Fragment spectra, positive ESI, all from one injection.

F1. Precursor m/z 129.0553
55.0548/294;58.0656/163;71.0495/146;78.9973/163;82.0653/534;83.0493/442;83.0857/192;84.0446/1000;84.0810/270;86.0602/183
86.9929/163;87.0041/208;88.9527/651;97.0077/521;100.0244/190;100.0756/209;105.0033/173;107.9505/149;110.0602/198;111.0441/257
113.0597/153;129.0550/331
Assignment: Neutral losses: H2O to 111.0441, CH2O2 to 83.0493, C2H2O3 to 55.0548. By mass alone: 113.0597 C6H9O2+, 111.0441 C6H7O2+, 84.0446 C4H6NO+, 83.0493 C5H7O+, 71.0495 C4H7O+, 55.0548 C4H7+. Possible markers: 84.0446 (glutamate or glutamine fragment). Formula: undetermined. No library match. Elutes at 0.9 min.

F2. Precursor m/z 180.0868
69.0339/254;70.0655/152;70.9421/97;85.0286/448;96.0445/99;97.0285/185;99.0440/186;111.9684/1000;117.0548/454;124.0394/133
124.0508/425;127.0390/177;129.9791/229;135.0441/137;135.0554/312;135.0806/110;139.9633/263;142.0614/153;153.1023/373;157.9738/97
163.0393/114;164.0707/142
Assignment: Ion C6H14NO5+, likely [M+NH4]+ of C6H10O5; structure open. Some main peaks are unassigned, so the spectrum may be mixed. Elutes at 0.9 min.

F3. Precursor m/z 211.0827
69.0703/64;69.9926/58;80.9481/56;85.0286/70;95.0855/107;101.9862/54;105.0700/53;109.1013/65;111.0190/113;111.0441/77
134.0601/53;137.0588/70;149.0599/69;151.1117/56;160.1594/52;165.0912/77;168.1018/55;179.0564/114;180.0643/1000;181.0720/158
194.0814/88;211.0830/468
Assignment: Ion C8H11N4O3+, likely [M+H]+ of C8H10N4O3; structure open. Elutes at 1.0 min.
Annotated peaks: 69.0703 C5H9+ | 69.9926 C2NO2+ | 85.0286 C4H5O2+ | 111.0190 C4H3N2O2+ | 111.0441 C6H7O2+ | 179.0564 C7H7N4O2+ | 180.0643 C7H8N4O2+• | 181.0720 C7H9N4O2+ | 211.0830 precursor
Candidates for C8H10N4O3 [M+H]+, with the chance of each: 5-methoxy-1,7-dimethylpyrazolo[5,4-d]pyrimidine-4,6-dione, COn1c(=O)c2cnn(C)c2n(C)c1=O 5% | 6-methoxy-1,4-dimethylpyrazolo[4,5-d]pyrimidine-5,7-dione, COn1c(=O)c2c(cnn2C)n(C)c1=O 3% | 5-methoxy-2,7-dimethylpyrazolo[3,4-d]pyrimidine-4,6-dione, COn1c(=O)c2cn(C)nc2n(C)c1=O 3% | other 89%

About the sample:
Species: Homo sapiens
Mass spectrometer: Q Exactive
This injection: material: human milk
Keywords: Human milk, Breastmilk
Repository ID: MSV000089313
